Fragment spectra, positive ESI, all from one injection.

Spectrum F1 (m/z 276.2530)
276.2525 <1000> (C15H34NO3+ (precursor))
252.8726 <67>
246.1312 <31>
228.2315 <290> (C14H30NO+ (CH4O2 lost))
226.8927 <125>
208.8821 <64>
201.8339 <30>
132.9006 <26>
122.0811 <39> (C4H12NO3+)
118.0861 <30> (C5H12NO2+)
88.0895 <29>
88.0754 <61> (C4H10NO+)
74.0597 <56> (C3H8NO+)
58.0650 <44> (C3H8N+)
57.0699 <35> (C4H9+)
56.0495 <54> (C3H6N+)
Annotation: Tentative composition C15H34NO3+. Estimated probability 0.58. Elutes at 503 s.
Possible structures for C15H33NO3 [M+H]+ (probability): CCCCCCCCCCC[N+]([O-])(CCO)CCO (in silico) (16%); none of these (84%)

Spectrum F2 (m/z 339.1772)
339.1774 <1000> (C16H28NaO6+ (precursor))
334.0171 <31>
299.0601 <30>
297.2906 <75>
280.2632 <68>
245.2247 <43>
154.1221 <51>
133.1010 <34> (C10H13+)
123.1164 <33> (C9H15+)
109.1009 <112> (C8H13+)
107.0852 <37> (C8H11+)
97.1010 <65> (C7H13+)
95.0853 <98> (C7H11+)
83.0853 <67> (C6H11+)
81.0697 <81> (C6H9+)
69.0698 <63> (C5H9+)
67.0542 <32> (C5H7+)
60.0443 <31>
57.0700 <67> (C4H9+)
55.9570 <27>
55.0541 <38> (C4H7+)
Annotation: Tentative composition C16H28NaO6+. This ion alone may not settle the call. Estimated probability 0.72. Elutes at 531 s.

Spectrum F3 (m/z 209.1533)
209.1529 <1000> (C13H21O2+ (precursor))
203.9379 <548>
191.1412 <41>
186.9354 <32>
185.9270 <91>
173.1320 <56> (C13H17+ (2 H2O lost))
163.1479 <41> (C12H19+ (CH2O2 lost))
163.1112 <60> (C11H15O+ (C2H6O lost))
153.0907 <28> (C9H13O2+ (C4H8 lost))
151.1113 <38> (C10H15O+ (C3H6O lost))
149.1320 <68> (C11H17+ (C2H4O2 lost))
149.0957 <42> (C10H13O+ (C3H8O lost))
145.1006 <43> (C11H13+ (C2H8O2 lost))
137.0961 <31> (C9H13O+ (C4H8O lost))
135.1167 <48> (C10H15+ (C3H6O2 lost))
135.0802 <32> (C9H11O+ (C4H10O lost))
133.1005 <66> (C10H13+ (C3H8O2 lost))
131.0853 <36> (C10H11+ (C3H10O2 lost))
125.0958 <30> (C8H13O+ (C5H8O lost))
123.9730 <28>
123.0801 <50> (C8H11O+ (C5H10O lost))
121.1006 <72> (C9H13+ (C4H8O2 lost))
111.0804 <26> (C7H11O+ (C6H10O lost))
109.1007 <49> (C8H13+)
109.0644 <67> (C7H9O+)
107.0851 <78> (C8H11+)
97.0642 <48> (C6H9O+)
95.0852 <115> (C7H11+)
95.0486 <27> (C6H7O+)
93.0695 <59> (C7H9+)
83.0852 <35> (C6H11+)
81.0695 <88> (C6H9+)
79.0538 <31> (C6H7+)
69.0696 <36> (C5H9+)
67.0540 <35> (C5H7+)
57.0699 <43> (C4H9+)
Annotation: The ion is C13H21O2+. Estimated probability 1.00. Elutes at 537 s.

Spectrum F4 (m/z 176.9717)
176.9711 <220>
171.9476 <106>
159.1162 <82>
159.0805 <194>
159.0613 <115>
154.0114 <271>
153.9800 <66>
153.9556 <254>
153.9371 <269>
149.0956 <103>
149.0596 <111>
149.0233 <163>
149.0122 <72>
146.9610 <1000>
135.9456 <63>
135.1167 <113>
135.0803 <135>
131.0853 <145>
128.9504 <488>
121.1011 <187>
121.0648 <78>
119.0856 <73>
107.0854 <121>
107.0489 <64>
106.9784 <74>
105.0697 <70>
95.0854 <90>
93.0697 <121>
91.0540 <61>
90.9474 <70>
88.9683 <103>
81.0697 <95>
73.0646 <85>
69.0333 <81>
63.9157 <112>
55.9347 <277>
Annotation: Reads as inorganic or metal-containing ion. Estimated probability 0.80. Elutes at 546 s.

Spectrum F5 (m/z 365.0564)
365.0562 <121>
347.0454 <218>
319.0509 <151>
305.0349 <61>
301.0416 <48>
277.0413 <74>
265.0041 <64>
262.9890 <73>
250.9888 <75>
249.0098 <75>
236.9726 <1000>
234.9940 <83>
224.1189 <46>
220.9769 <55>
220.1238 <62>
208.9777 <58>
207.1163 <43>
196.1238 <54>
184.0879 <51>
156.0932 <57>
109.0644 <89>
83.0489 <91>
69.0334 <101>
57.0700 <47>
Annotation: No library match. Ranked ion formulas (unconfirmed): C16H15Cl2N4O2+ 0.49; C21H14ClO4+ 0.49. Neutral losses: H2O to 347.0454, CH2O2 to 319.0509. Elutes at 567 s.

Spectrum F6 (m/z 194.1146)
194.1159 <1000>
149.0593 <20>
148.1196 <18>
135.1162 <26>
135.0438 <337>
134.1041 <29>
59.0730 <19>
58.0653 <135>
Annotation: The ion is C9H17NNaO2+. This ion alone may not settle the call. Elutes at 588 s.

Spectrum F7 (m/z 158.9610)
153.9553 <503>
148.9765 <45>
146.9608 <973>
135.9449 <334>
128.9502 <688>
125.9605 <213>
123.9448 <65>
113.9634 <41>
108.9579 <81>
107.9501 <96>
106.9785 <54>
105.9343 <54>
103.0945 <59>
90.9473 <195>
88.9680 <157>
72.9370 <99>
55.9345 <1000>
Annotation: Reads as inorganic or metal-containing ion. Estimated probability 0.80. Elutes at 592 s.

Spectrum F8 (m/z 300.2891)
300.2897 <355> (C18H38NO2+ (precursor))
282.2781 <1000> (C18H36NO+ (H2O lost))
100.0754 <128> (C5H10NO+)
86.0597 <75> (C4H8NO+)
Annotation: Tentatively the lipid SPB 18:1;O2 (C18H37NO2, [M+H]+). Estimated probability 0.59. Elutes at 593 s.

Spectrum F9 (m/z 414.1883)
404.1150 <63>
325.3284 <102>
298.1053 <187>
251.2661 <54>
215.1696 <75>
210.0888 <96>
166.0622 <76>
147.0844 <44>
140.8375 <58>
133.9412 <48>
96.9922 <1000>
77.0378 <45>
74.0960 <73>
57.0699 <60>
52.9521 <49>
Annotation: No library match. Ranked ion formulas (unconfirmed): C16H33NO9P+ 0.51. If right, neutral C16H32NO9P, [M+H]+. Assuming C16H33NO9P+: fragments: 298.1053 C10H21NO7P+, 210.0888 C7H17NO4P+, 166.0622 C5H13NO3P+, 96.9922 C4HO3+, 77.0378 C6H5+, 74.0960 C4H12N+, 57.0699 C4H9+. Elutes at 627 s.

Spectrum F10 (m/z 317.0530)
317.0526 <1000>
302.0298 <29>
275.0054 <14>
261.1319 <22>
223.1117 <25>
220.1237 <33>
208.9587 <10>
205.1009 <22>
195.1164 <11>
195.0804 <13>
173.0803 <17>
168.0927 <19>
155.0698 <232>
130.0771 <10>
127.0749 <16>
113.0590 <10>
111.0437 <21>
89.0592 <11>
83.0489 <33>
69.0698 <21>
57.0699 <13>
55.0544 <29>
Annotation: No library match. Ranked ion formulas (unconfirmed): C12H14ClN2O6+ 0.55; C9H17O10S+ 0.15. If right, neutral C12H13ClN2O6, [M+H]+. Assuming C12H14ClN2O6+: peaks explained: 275.0054 C9H8ClN2O6+, 208.9587 C4H2ClN2O6+, 173.0803 C8H13O4+, 155.0698 C8H11O3+, 127.0749 C7H11O2+, 113.0590 C6H9O2+, 111.0437 C6H7O2+, 89.0592 C4H9O2+, 83.0489 C5H7O+, 69.0698 C5H9+, 57.0699 C4H9+, 55.0544 C4H7+. Elutes at 644 s.

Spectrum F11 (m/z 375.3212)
243.0721 <135>
227.0776 <393>
207.9855 <84>
188.0570 <68>
187.1782 <65>
187.0101 <114>
173.1169 <294> (C9H17O3+)
172.1319 <134> (C9H18NO2+)
172.1151 <246>
171.0147 <301>
156.1380 <71> (C9H18NO+)
151.0964 <98> (C6H15O4+)
142.1220 <64> (C8H16NO+)
133.0855 <91>
125.0958 <240> (C8H13O+)
123.1163 <97> (C9H15+)
116.0527 <301>
109.1012 <418> (C8H13+)
107.0852 <104> (C8H11+)
100.0755 <146> (C5H10NO+)
97.1007 <201> (C7H13+)
97.0348 <77>
95.0850 <65> (C7H11+)
93.0695 <128> (C7H9+)
89.0594 <581>
85.1010 <170> (C6H13+)
83.0853 <235> (C6H11+)
81.0697 <200> (C6H9+)
79.0540 <186> (C6H7+)
73.0647 <66> (C4H9O+)
71.0855 <197> (C5H11+)
69.0699 <138> (C5H9+)
67.0542 <274> (C5H7+)
57.0701 <1000> (C4H9+)
55.0544 <237> (C4H7+)
52.0437 <74>
Annotation: Tentative composition C20H43N2O4+. This ion alone may not settle the call. Estimated probability 0.58. Elutes at 691 s.

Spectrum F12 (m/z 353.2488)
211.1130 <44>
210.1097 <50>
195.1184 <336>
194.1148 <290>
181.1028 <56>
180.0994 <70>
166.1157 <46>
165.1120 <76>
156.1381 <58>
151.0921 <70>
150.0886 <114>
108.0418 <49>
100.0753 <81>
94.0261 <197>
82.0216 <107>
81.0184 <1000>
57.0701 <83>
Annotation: Tentative composition C18H35NNaO4+. The selected precursor is its M+1 isotope peak. Estimated probability 0.73. Elutes at 696 s.

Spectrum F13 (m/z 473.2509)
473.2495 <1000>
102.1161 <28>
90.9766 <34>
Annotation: The ion is C22H42KO8+. This ion alone may not settle the call. Elutes at 850 s.

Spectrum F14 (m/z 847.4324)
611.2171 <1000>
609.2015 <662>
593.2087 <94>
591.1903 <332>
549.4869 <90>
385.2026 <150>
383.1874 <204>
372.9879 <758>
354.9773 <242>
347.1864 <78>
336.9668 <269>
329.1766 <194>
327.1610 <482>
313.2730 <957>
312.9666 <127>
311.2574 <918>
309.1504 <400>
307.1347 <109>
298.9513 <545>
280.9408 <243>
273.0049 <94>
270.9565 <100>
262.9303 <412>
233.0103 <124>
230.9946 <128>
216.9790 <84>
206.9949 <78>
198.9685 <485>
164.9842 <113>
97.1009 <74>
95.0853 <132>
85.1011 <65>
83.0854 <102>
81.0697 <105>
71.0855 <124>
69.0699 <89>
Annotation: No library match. Formula: undetermined. Elutes at 881 s.

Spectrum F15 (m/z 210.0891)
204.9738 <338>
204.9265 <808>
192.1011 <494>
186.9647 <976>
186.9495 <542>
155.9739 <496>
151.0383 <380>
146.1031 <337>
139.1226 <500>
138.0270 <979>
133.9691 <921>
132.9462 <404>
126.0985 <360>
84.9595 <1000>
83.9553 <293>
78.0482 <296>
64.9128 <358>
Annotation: Tentative composition C9H17KNO2+. This ion alone may not settle the call. Elutes at 887 s.

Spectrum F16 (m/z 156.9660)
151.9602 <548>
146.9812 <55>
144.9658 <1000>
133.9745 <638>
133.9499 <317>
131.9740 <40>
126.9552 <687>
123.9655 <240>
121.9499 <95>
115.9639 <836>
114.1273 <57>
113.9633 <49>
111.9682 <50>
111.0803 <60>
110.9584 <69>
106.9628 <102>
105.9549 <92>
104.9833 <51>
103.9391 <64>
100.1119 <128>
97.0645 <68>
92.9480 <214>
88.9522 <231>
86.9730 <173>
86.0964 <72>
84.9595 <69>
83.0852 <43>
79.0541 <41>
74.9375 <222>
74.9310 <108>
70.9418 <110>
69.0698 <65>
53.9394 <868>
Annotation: Reads as inorganic or metal-containing ion. Estimated probability 0.80. Elutes at 894 s.

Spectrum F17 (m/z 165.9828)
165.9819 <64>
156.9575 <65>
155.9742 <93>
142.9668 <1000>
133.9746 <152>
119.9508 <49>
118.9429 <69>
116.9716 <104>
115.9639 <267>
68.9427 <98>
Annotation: Reads as inorganic or metal-containing ion. Estimated probability 0.80. Elutes at 902 s.

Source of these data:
Method: laboratory 16
Run type: blank
Dataset: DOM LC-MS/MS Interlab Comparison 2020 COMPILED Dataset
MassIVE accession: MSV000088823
